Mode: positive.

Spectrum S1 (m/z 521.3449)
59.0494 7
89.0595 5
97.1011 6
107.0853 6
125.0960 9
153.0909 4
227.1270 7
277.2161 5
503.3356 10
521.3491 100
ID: Best ion formula, uncertain: C30H49O7+. Eluted at 5.4 min.
Peaks:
59.0494 C3H7O+
97.1011 C7H13+
107.0853 C8H11+
125.0960 C8H13O+
153.0909 C9H13O2+
227.1270 C12H19O4+
277.2161 C18H29O2+
503.3356 C30H47O6+
521.3491 precursor

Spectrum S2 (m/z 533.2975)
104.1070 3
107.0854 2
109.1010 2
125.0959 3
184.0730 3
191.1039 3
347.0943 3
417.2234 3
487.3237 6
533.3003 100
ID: By mass alone: 125.0959 C8H13O+, 109.1010 C8H13+, 107.0854 C8H11+, 104.1070 C5H14NO+. Commonly read as 104.1070 (choline), though other structures fit. Eluted at 5.5 min.

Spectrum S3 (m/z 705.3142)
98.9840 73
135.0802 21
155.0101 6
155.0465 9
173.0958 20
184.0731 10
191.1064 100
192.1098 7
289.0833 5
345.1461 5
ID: By mass alone: 135.0802 C9H11O+. Formula candidates: C40H46N2NaO8+ (100% of fragment height). Eluted at 5.9 min.

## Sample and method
Source given for the study: built environment
Acquired on: Q Exactive
Sample: material: cloth surface swab; setting: research building; method: C18 positive ESI Q Exactive Plus; surface location: elevatorFloor; extract: 50% ethanol
Study: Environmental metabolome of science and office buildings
Keywords: built environment
